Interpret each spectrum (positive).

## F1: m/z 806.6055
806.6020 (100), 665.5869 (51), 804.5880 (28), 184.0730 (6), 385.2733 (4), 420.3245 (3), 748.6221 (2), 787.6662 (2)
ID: Ion formula probably C47H85NO7P+. Likely class: Glycerophospholipids. This scan alone may not settle the call. Confidence 0.89. tR 469 s.
Peak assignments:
  184.0730 C5H15NO4P+
  665.5869 C45H77O3+ (C2H8NO4P lost)
  806.6020 C47H85NO7P+ precursor

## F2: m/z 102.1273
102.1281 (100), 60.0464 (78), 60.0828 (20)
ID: Ion formula probably C6H16N+. tR 482 s.

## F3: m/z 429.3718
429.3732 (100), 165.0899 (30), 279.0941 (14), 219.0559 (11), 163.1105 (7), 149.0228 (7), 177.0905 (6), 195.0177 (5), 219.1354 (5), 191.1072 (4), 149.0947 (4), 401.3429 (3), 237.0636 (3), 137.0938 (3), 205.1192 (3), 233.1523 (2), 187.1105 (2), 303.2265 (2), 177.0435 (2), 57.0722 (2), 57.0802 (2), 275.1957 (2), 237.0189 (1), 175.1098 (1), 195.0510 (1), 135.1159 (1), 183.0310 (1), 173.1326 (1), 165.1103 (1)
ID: Composition C29H49O2+; not identified further. This scan alone may not settle the call. tR 463 s.

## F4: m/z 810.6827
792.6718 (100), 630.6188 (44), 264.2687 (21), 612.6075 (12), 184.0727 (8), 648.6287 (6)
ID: Tentatively the lipid HexCer 42:2;O2 (C48H91NO8, [M+H]+). Confidence 0.55. tR 478 s.
Peak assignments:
  264.2687 C18H34N+
  612.6075 C42H78NO+ (C6H14O7 lost)
  630.6188 C42H80NO2+ (C6H12O6 lost)
  648.6287 C42H82NO3+ (C6H10O5 lost)
  792.6718 C48H90NO7+ (H2O lost)

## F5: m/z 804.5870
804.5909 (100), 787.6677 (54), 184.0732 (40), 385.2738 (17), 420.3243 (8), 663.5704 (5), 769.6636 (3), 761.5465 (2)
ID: Composition C47H83NO7P+; not identified further. Likely class: Glycerophospholipids. Confidence 0.94. tR 469 s.
Peak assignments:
  184.0732 C5H15NO4P+
  663.5704 C45H75O3+ (C2H8NO4P lost)
  804.5909 C47H83NO7P+ precursor

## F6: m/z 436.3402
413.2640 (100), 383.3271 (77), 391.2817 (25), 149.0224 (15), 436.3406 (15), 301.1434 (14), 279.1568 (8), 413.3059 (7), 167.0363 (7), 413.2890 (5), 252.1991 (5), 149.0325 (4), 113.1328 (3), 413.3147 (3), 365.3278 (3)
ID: Composition C26H46NO4+; not identified further. This scan alone may not settle the call. Much of the strong signal is not assigned to this ion. tR 466 s.

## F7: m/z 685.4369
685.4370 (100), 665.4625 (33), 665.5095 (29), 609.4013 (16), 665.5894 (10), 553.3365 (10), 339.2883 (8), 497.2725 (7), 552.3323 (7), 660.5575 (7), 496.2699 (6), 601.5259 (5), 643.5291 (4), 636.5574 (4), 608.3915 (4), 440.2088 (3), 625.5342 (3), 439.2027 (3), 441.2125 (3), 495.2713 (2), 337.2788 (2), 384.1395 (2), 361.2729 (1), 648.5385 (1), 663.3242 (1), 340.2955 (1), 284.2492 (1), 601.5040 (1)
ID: Ion formula probably C42H63NaO4P+. This scan alone may not settle the call. tR 464 s.

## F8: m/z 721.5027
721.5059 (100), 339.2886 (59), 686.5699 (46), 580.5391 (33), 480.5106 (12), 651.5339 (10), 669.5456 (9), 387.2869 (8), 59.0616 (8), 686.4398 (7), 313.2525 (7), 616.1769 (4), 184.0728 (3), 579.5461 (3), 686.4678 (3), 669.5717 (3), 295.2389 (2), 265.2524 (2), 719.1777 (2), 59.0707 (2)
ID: Ion formula probably C38H74O10P+. tR 475 s.
Peak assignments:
  313.2525 C22H33O+
  339.2886 C21H39O3+
  387.2869 C25H39O3+
  721.5059 C38H74O10P+ precursor

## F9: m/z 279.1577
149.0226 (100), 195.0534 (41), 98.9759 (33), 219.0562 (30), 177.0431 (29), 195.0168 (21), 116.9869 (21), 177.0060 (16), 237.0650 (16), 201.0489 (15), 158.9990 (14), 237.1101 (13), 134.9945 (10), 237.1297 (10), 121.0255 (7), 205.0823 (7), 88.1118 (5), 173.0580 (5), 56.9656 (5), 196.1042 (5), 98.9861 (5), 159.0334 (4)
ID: C16H23O4+; most likely C16H22O4 as [M+H]+. No structure assigned. Much of the strong signal is not assigned to this ion. tR 463 s.

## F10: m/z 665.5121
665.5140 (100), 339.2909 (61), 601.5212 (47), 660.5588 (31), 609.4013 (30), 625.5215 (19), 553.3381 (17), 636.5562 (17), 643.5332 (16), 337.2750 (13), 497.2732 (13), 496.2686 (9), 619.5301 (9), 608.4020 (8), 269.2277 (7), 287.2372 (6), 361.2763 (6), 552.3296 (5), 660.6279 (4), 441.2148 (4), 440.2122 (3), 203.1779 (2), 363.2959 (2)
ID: Ion formula probably C41H70NaO5+. tR 464 s.

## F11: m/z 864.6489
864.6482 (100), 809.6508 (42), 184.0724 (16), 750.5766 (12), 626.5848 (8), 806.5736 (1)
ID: Ion formula probably C50H91NO8P+. tR 470 s.

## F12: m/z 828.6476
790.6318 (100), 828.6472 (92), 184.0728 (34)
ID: Ion formula probably C47H91NO8P+. tR 476 s.
Peak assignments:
  184.0728 C5H15NO4P+
  790.6318 C44H89NO8P+ (C3H2 lost)
  828.6472 C47H91NO8P+ precursor

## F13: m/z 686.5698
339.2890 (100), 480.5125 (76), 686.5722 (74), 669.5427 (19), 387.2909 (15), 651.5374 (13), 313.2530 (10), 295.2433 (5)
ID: Ion formula probably C43H76NO5+. This scan alone may not settle the call. Confidence 0.79. tR 474 s.
Peak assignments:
  295.2433 C22H31+
  313.2530 C22H33O+
  339.2890 C21H39O3+
  387.2909 C25H39O3+
  480.5125 C32H66NO+
  651.5374 C43H71O4+ (H2O + NH3 lost)
  669.5427 C43H73O5+ (NH3 lost)
  686.5722 C43H76NO5+ precursor

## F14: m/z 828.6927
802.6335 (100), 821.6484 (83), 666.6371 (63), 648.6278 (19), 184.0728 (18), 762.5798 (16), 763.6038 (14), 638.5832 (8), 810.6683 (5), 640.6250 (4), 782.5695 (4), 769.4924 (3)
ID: Ion formula probably C48H94NO9+. Much of the strong signal is not assigned to this ion. tR 465 s.

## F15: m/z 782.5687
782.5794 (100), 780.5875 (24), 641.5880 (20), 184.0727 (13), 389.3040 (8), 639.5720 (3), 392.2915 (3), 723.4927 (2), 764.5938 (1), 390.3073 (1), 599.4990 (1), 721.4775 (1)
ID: Composition C44H81NO8P+; not identified further. Likely class: Glycerophospholipids. Confidence 0.91. tR 465 s.
Peak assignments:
  184.0727 C5H15NO4P+
  389.3040 C25H41O3+
  392.2915 C20H43NO4P+
  639.5720 C43H75O3+ (CH6NO5P lost)
  641.5880 C43H77O3+ (CH4NO5P lost)
  723.4927 C41H72O8P+ (C3H9N lost)

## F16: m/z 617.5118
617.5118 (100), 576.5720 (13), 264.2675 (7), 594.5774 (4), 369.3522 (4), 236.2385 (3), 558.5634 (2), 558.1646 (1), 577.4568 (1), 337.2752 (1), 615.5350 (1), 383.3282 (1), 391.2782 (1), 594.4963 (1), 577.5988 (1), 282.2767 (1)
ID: Ion formula probably C37H70NaO5+. tR 485 s.

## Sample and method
Sample origin: Mus musculus
Preparation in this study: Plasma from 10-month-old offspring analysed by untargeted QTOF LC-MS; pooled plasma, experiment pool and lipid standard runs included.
Material: plasma
Time: 10 months
Treatment: maternal Mediterranean diet plus BPA
Study: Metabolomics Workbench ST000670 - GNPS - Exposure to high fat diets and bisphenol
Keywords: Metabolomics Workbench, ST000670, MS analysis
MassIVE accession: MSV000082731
